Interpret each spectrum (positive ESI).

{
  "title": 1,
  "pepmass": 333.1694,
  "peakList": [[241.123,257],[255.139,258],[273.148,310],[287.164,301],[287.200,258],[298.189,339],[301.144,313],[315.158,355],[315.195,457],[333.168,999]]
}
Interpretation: Ion formula C19H25O5+; adduct and structure open. (p = 0.95). RT = 9.1 min.
Chance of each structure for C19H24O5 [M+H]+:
  Gibberellin A4, C=C1CC23CC1CCC2C12CCC(O)C(C)(C(=O)O1)C2C3C(=O)O: 6%
  COC(=O)C1C2C3(C)CCCC2(OC3=O)C2CCC3CC12CC3=O: 4%
  none of these: 90%
Peaks:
  241.123 = C16H17O2+ (C3H8O3 lost)
  255.139 = C17H19O2+ (C2H6O3 lost)
  273.148 = C17H21O3+ (C2H4O2 lost)
  287.164 = C18H23O3+ (CH2O2 lost)
  301.144 = C18H21O4+ (CH4O lost)
  333.168 = precursor

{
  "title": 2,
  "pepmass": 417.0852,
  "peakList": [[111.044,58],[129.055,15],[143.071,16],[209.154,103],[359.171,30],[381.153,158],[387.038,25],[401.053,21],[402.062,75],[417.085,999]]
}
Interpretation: Small ions: 143.071 C7H11O3+, 129.055 C6H9O3+, 111.044 C6H7O2+. No confident formula. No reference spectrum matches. RT = 9.6 min

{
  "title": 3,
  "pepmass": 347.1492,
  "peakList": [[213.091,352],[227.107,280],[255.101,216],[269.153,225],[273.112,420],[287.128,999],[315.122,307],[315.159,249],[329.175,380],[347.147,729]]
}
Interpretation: Neutral losses: C2H4O2 to 287.128. No confident formula. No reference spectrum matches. RT = 8.8 min

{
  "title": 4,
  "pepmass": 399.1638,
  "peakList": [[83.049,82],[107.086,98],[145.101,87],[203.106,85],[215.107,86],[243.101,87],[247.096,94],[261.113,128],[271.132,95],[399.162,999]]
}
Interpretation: Tentative composition C17H28NaO9+. A better scan would help confirm this. (p = 0.64). RT = 7.4 min.
Peaks:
  83.049 = C5H7O+
  107.086 = C8H11+
  145.101 = C11H13+
  203.106 = C13H15O2+ (C4H13NaO7 lost)
  215.107 = C14H15O2+ (C3H13NaO7 lost)
  243.101 = C15H15O3+ (C2H13NaO6 lost)
  247.096 = C14H15O4+ (C3H13NaO5 lost)
  261.113 = C15H17O4+ (C2H11NaO5 lost)
  399.162 = precursor

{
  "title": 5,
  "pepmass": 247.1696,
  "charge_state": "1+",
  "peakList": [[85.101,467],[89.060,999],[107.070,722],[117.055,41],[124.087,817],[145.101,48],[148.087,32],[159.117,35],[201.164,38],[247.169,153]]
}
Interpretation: Ion formula C16H23O2+; adduct and structure open. RT = 10.4 min

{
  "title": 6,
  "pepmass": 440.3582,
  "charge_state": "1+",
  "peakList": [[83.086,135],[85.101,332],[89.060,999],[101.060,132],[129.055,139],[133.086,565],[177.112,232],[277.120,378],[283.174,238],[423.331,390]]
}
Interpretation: Tentatively CCCCCCCCCCOCCOCCOCCOCCOCCOCCO or a related isomer (C22H46O7, [M+NH4]+). (p = 0.51). RT = 10.2 min.
Chance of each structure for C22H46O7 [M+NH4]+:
  CCCCCCCCCCOCCOCCOCCOCCOCCOCCO: 44%
  CC(C)CCCCCCCOCCOCCOCCOCCOCCOCCO: 5%
  none of these: 51%
Peaks:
  83.086 = C6H11+
  85.101 = C6H13+
  89.060 = C4H9O2+
  101.060 = C5H9O2+
  129.055 = C6H9O3+
  133.086 = C6H13O3+
  177.112 = C8H17O4+
  423.331 = C22H47O7+ (NH3 lost)

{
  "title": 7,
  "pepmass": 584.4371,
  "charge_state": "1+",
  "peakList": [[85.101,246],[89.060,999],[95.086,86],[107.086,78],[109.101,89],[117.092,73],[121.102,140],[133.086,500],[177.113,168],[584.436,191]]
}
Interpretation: C29H62NO10+; most likely C29H58O10 as [M+NH4]+. No structure assigned. (p = 0.75). RT = 11.1 min.
Peaks:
  85.101 = C6H13+
  89.060 = C4H9O2+
  95.086 = C7H11+
  107.086 = C8H11+
  109.101 = C8H13+
  117.092 = C6H13O2+
  121.102 = C9H13+
  133.086 = C6H13O3+
  177.113 = C8H17O4+
  584.436 = precursor

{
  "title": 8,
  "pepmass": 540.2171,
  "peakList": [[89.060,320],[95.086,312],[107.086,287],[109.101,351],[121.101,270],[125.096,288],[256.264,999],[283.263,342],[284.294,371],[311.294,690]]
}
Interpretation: Small ions: 125.096 C8H13O+, 121.101 C9H13+, 109.101 C8H13+, 107.086 C8H11+, 95.086 C7H11+, 89.060 C4H9O2+. No confident formula. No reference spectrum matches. RT = 10.7 min

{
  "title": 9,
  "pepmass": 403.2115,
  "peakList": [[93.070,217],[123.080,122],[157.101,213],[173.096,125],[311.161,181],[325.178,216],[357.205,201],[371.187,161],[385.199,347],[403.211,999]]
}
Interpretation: Ion formula C23H31O6+; adduct and structure open. (p = 1.00). RT = 8.9 min.
Chance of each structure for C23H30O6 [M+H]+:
  Cortisone acetate, CC(=O)OCC(=O)C1(O)CCC2C3CCC4=CC(=O)CCC4(C)C3C(=O)CC21C: 12%
  none of these: 88%
Peaks:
  93.070 = C7H9+
  123.080 = C8H11O+
  157.101 = C12H13+
  173.096 = C12H13O+
  357.205 = C22H29O4+ (CH2O2 lost)
  371.187 = C22H27O5+ (CH4O lost)
  403.211 = precursor

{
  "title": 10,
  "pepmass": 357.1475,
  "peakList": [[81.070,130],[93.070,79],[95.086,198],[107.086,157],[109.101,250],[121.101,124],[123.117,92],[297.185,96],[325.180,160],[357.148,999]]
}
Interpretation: Small ions: 123.117 C9H15+, 121.101 C9H13+, 109.101 C8H13+, 107.086 C8H11+, 95.086 C7H11+, 93.070 C7H9+, 81.070 C6H9+. No confident formula. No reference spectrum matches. RT = 10.5 min

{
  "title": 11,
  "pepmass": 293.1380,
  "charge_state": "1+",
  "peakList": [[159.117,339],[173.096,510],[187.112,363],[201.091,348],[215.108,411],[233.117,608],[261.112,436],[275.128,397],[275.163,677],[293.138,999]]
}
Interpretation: Ion formula C16H21O5+; adduct and structure open. (p = 1.00). RT = 7.7 min.
Peaks:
  159.117 = C12H15+ (C4H6O5 lost)
  173.096 = C12H13O+ (C4H8O4 lost)
  187.112 = C13H15O+ (C3H6O4 lost)
  201.091 = C13H13O2+ (C3H8O3 lost)
  215.108 = C14H15O2+ (C2H6O3 lost)
  233.117 = C14H17O3+ (C2H4O2 lost)
  261.112 = C15H17O4+ (CH4O lost)
  275.128 = C16H19O4+ (H2O lost)
  293.138 = precursor

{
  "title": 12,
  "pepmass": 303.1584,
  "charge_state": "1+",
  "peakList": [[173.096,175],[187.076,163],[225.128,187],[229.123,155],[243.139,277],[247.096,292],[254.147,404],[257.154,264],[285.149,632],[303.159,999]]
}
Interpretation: Tentative composition C18H23O4+. (p = 0.82). RT = 7.6 min.
Peaks:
  173.096 = C12H13O+ (C6H10O3 lost)
  187.076 = C12H11O2+ (C6H12O2 lost)
  225.128 = C16H17O+ (C2H6O3 lost)
  229.123 = C15H17O2+ (C3H6O2 lost)
  243.139 = C16H19O2+ (C2H4O2 lost)
  247.096 = C14H15O4+ (C4H8 lost)
  257.154 = C17H21O2+ (CH2O2 lost)
  285.149 = C18H21O3+ (H2O lost)
  303.159 = precursor

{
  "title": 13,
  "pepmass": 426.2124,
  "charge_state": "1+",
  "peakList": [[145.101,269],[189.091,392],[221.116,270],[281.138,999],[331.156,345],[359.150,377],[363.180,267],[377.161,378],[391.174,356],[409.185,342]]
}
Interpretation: C21H32NO8+; most likely C21H28O8 as [M+NH4]+. No structure assigned. A better scan would help confirm this. (p = 0.85). RT = 7.6 min.
Peaks:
  145.101 = C11H13+
  189.091 = C12H13O2+
  281.138 = C15H21O5+ (C6H11NO3 lost)
  331.156 = C19H23O5+ (C2H9NO3 lost)
  359.150 = C20H23O6+ (CH9NO2 lost)
  363.180 = C20H27O6+ (CH5NO2 lost)
  377.161 = C20H25O7+ (CH7NO lost)
  409.185 = C21H29O8+ (NH3 lost)

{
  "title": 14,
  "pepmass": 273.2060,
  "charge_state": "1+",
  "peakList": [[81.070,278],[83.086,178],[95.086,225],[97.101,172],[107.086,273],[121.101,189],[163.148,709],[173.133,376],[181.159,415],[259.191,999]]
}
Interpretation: C15H29O4+; most likely C15H28O4 as [M+H]+. No structure assigned. (p = 0.99). RT = 10.7 min.
Chance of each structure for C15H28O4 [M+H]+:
  Dimethyl brassylate, COC(=O)CCCCCCCCCCCC(=O)OC: 15%
  none of these: 85%
Peaks:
  81.070 = C6H9+ (C9H20O4 lost)
  83.086 = C6H11+ (C9H18O4 lost)
  95.086 = C7H11+ (C8H18O4 lost)
  97.101 = C7H13+ (C8H16O4 lost)
  107.086 = C8H11+ (C7H18O4 lost)
  121.101 = C9H13+ (C6H16O4 lost)
  163.148 = C12H19+ (C3H10O4 lost)
  173.133 = C13H17+ (C2H12O4 lost)
  181.159 = C12H21O+ (C3H8O3 lost)
  259.191 = C14H27O4+ (CH2 lost)

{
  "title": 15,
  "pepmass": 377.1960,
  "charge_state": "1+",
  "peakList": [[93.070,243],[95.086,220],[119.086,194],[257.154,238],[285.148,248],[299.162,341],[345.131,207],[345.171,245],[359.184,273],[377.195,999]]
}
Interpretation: C21H29O6+; most likely C21H28O6 as [M+H]+. No structure assigned. (p = 0.83). RT = 9.0 min.
Chance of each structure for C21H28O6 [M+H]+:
  picrasin B, COC1=C(C)C2CC(=O)OC3CC4C(C)CC(O)C(=O)C4(C)C(C1=O)C32C: 17%
  12alpha-Hydroxy-13,18-dehydroparain, C=C1C(O)C(O)C2C3(C)C(=O)C(OC)=CC(C)C3CC3OC(=O)CC1C32C: 6%
  none of these: 77%
Peaks:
  93.070 = C7H9+
  95.086 = C7H11+
  119.086 = C9H11+
  257.154 = C17H21O2+ (C4H8O4 lost)
  285.148 = C18H21O3+ (C3H8O3 lost)
  345.171 = C20H25O5+ (CH4O lost)
  377.195 = precursor

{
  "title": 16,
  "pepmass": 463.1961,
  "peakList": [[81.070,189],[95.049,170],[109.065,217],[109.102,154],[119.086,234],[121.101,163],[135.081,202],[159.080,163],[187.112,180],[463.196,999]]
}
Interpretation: Tentative composition C24H31O9+. (p = 0.81). RT = 7.7 min.
Peaks:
  81.070 = C6H9+
  95.049 = C6H7O+
  109.065 = C7H9O+
  109.102 = C8H13+
  119.086 = C9H11+
  121.101 = C9H13+
  135.081 = C9H11O+
  159.080 = C11H11O+
  187.112 = C13H15O+
  463.196 = precursor

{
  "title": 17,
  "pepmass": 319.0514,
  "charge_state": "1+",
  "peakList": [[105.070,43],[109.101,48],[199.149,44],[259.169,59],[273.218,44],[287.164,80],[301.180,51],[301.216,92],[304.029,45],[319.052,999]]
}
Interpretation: Small ions: 109.101 C8H13+, 105.070 C8H9+. No confident formula. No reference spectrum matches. RT = 10.2 min

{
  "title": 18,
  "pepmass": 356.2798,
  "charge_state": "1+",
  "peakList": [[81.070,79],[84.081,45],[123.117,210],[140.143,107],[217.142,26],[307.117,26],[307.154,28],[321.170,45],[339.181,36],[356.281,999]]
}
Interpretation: C20H38NO4+; most likely C20H37NO4 as [M+H]+. No structure assigned. Class: Fatty Acyls. A better scan would help confirm this. (p = 0.92). RT = 7.6 min.
Chance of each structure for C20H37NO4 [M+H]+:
  COC(=O)CCCCCCCCC(=O)OC1CC(C)(C)NC(C)(C)C1 (in silico): 18%
  none of these: 82%
Peaks:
  81.070 = C6H9+
  84.081 = C5H10N+
  123.117 = C9H15+
  140.143 = C9H18N+
  356.281 = precursor

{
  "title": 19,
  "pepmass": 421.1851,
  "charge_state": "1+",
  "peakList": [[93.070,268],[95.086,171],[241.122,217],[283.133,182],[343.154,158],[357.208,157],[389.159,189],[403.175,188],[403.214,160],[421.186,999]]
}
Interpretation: Tentative composition C22H29O8+. (p = 0.88). RT = 7.7 min.
Peaks:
  93.070 = C7H9+
  95.086 = C7H11+
  241.122 = C16H17O2+ (C6H12O6 lost)
  283.133 = C18H19O3+ (C4H10O5 lost)
  343.154 = C20H23O5+ (C2H6O3 lost)
  389.159 = C21H25O7+ (CH4O lost)
  403.175 = C22H27O7+ (H2O lost)
  421.186 = precursor

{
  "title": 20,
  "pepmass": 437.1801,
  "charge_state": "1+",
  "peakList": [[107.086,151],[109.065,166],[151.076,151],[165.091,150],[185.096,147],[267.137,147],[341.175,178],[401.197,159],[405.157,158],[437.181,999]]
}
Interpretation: Tentative composition C22H29O9+. (p = 0.57). RT = 7.5 min.
Chance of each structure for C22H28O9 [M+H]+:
  holocanthone, CC(=O)OC1C(=O)OC2CC3C(C)=CC(=O)C(O)C3(C)C3C4(O)OCC23C1C(C)C4O: 29%
  none of these: 71%
Peaks:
  107.086 = C8H11+
  109.065 = C7H9O+
  151.076 = C9H11O2+
  165.091 = C10H13O2+
  185.096 = C13H13O+
  267.137 = C18H19O2+ (C4H10O7 lost)
  341.175 = C21H25O4+ (CH4O5 lost)
  437.181 = precursor

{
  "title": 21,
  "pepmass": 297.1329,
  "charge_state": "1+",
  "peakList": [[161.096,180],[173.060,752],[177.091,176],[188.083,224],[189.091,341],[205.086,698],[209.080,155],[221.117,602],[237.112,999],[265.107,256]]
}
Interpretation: C15H21O6+; most likely C15H20O6 as [M+H]+. No structure assigned. (p = 0.90). RT = 8.8 min.
Peaks:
  161.096 = C11H13O+ (C4H8O5 lost)
  177.091 = C11H13O2+ (C4H8O4 lost)
  188.083 = C12H12O2+•
  189.091 = C12H13O2+ (C3H8O4 lost)
  205.086 = C12H13O3+ (C3H8O3 lost)
  209.080 = C11H13O4+ (C4H8O2 lost)
  221.117 = C13H17O3+ (C2H4O3 lost)
  237.112 = C13H17O4+ (C2H4O2 lost)
  265.107 = C14H17O5+ (CH4O lost)

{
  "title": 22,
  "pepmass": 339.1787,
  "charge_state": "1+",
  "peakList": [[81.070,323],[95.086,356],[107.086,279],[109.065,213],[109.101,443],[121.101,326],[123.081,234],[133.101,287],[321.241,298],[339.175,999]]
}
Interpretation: Small ions: 133.101 C10H13+, 123.081 C8H11O+, 121.101 C9H13+, 109.101 C8H13+, 109.065 C7H9O+, 107.086 C8H11+, 95.086 C7H11+, 81.070 C6H9+. No confident formula. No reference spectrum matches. RT = 10.0 min

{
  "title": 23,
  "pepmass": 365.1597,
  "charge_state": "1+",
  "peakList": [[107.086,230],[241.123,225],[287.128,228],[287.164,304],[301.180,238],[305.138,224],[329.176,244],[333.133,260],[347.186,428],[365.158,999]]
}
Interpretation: Ion formula C19H25O7+; adduct and structure open. (p = 0.98). RT = 7.7 min.
Peaks:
  107.086 = C8H11+
  241.123 = C16H17O2+ (C3H8O5 lost)
  287.128 = C17H19O4+ (C2H6O3 lost)
  287.164 = C18H23O3+ (CH2O4 lost)
  305.138 = C17H21O5+ (C2H4O2 lost)
  333.133 = C18H21O6+ (CH4O lost)
  365.158 = precursor

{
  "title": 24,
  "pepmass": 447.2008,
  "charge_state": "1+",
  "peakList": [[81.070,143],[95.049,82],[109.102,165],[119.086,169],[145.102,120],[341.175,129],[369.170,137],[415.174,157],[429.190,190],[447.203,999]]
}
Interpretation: Tentative composition C24H31O8+. (p = 0.80). RT = 8.4 min.
Peaks:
  81.070 = C6H9+
  95.049 = C6H7O+
  109.102 = C8H13+
  119.086 = C9H11+
  145.102 = C11H13+
  341.175 = C21H25O4+ (C3H6O4 lost)
  369.170 = C22H25O5+ (C2H6O3 lost)
  415.174 = C23H27O7+ (CH4O lost)
  429.190 = C24H29O7+ (H2O lost)
  447.203 = precursor

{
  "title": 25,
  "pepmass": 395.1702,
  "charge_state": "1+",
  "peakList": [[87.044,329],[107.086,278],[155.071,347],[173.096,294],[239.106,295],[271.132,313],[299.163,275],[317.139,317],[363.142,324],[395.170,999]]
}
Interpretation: Tentative composition C20H27O8+. (p = 0.81). RT = 7.5 min.
Peaks:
  87.044 = C4H7O2+
  107.086 = C8H11+
  155.071 = C8H11O3+
  173.096 = C12H13O+
  271.132 = C17H19O3+ (C3H8O5 lost)
  299.163 = C19H23O3+ (CH4O5 lost)
  317.139 = C18H21O5+ (C2H6O3 lost)
  395.170 = precursor

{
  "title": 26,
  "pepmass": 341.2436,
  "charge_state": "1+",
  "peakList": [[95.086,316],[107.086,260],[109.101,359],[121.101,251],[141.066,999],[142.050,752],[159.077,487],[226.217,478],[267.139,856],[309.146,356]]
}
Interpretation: Tentative composition C18H33N2O4+. (p = 0.57). RT = 9.9 min.
Peaks:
  95.086 = C7H11+
  107.086 = C8H11+
  109.101 = C8H13+
  121.101 = C9H13+
  141.066 = C6H9N2O2+
  142.050 = C6H8NO3+ (C12H25NO lost)
  159.077 = C6H11N2O3+ (C12H22O lost)
  226.217 = C14H28NO+ (C4H5NO3 lost)

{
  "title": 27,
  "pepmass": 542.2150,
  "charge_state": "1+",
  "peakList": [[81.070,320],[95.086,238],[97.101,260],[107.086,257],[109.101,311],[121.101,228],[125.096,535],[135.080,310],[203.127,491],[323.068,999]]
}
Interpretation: Small ions: 125.096 C8H13O+, 121.101 C9H13+, 109.101 C8H13+, 107.086 C8H11+, 97.101 C7H13+, 95.086 C7H11+, 81.070 C6H9+. No confident formula. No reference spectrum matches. RT = 10.7 min

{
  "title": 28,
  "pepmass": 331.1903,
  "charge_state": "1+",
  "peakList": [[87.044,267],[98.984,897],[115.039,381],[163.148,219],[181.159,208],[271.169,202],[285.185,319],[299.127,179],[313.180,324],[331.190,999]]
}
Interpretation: Ion formula C20H27O4+; adduct and structure open. (p = 0.99). RT = 9.4 min.
Peaks:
  87.044 = C4H7O2+
  115.039 = C5H7O3+
  163.148 = C12H19+ (C8H8O4 lost)
  181.159 = C12H21O+ (C8H6O3 lost)
  271.169 = C18H23O2+ (C2H4O2 lost)
  285.185 = C19H25O2+ (CH2O2 lost)
  313.180 = C20H25O3+ (H2O lost)
  331.190 = precursor

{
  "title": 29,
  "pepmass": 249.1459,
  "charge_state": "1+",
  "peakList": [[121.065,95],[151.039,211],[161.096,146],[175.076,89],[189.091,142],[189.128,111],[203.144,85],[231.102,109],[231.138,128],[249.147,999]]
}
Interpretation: C13H22NaO3+; most likely C13H22O3 as [M+Na]+. No structure assigned. Another ion of the same compound would help confirm this. (p = 0.82). RT = 8.2 min.
Peaks:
  121.065 = C8H9O+ (C5H13NaO2 lost)
  161.096 = C11H13O+ (C2H9NaO2 lost)
  189.128 = C13H17O+ (H5NaO2 lost)
  249.147 = precursor

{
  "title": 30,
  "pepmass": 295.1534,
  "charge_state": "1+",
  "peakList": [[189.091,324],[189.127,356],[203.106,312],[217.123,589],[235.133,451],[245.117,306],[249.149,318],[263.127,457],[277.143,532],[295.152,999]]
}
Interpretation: Neutral losses: H2O to 277.143, CH4O to 263.127, CH2O2 to 249.149, C2H4O2 to 235.133. No confident formula. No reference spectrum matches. RT = 7.4 min

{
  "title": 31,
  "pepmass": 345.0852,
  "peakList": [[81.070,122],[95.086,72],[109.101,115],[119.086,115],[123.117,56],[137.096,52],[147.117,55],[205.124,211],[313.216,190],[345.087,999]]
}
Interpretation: Small ions: 137.096 C9H13O+, 123.117 C9H15+, 119.086 C9H11+, 109.101 C8H13+, 95.086 C7H11+, 81.070 C6H9+. No confident formula. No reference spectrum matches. RT = 10.9 min

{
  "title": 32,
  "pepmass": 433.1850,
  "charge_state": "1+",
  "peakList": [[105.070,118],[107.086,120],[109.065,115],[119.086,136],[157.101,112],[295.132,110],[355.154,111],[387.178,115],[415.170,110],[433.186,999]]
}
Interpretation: Tentative composition C23H29O8+. (p = 0.80). RT = 7.7 min.
Peaks:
  105.070 = C8H9+
  107.086 = C8H11+
  109.065 = C7H9O+
  119.086 = C9H11+
  157.101 = C12H13+
  295.132 = C19H19O3+ (C4H10O5 lost)
  355.154 = C21H23O5+ (C2H6O3 lost)
  433.186 = precursor

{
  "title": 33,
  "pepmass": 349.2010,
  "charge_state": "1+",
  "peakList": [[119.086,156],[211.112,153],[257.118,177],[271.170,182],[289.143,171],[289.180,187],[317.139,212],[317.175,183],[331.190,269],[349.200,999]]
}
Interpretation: C20H29O5+; most likely C20H28O5 as [M+H]+. No structure assigned. (p = 0.76). RT = 9.2 min.
Peaks:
  119.086 = C9H11+
  271.170 = C18H23O2+ (C2H6O3 lost)
  289.143 = C17H21O4+ (C3H8O lost)
  289.180 = C18H25O3+ (C2H4O2 lost)
  317.175 = C19H25O4+ (CH4O lost)
  331.190 = C20H27O4+ (H2O lost)
  349.200 = precursor

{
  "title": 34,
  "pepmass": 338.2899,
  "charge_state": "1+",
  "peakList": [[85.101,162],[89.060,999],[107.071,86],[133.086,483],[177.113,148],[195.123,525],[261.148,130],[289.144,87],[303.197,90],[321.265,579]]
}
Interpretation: Tentatively 2-[2-[2-(2-nonoxyethoxy)ethoxy]ethoxy]ethanol, CCCCCCCCCOCCOCCOCCOCCO or a related isomer (C17H36O5, [M+NH4]+). (p = 0.51). RT = 10.0 min.
Chance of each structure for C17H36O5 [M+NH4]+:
  2-[2-[2-(2-nonoxyethoxy)ethoxy]ethoxy]ethanol, CCCCCCCCCOCCOCCOCCOCCO: 34%
  none of these: 66%
Peaks:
  85.101 = C6H13+
  107.071 = C4H11O3+
  195.123 = C8H19O5+ (C9H21N lost)
  321.265 = C17H37O5+ (NH3 lost)

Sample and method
Source given for the study: environmental samples
Instrument: Q-Exactive
Preparation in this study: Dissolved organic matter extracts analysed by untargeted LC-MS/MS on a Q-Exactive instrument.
Sample metadata: material: seawater dissolved organic matter extract; method: Q-Exactive LC-MS/MS
Study: DOM Scripps Pier - 02162016
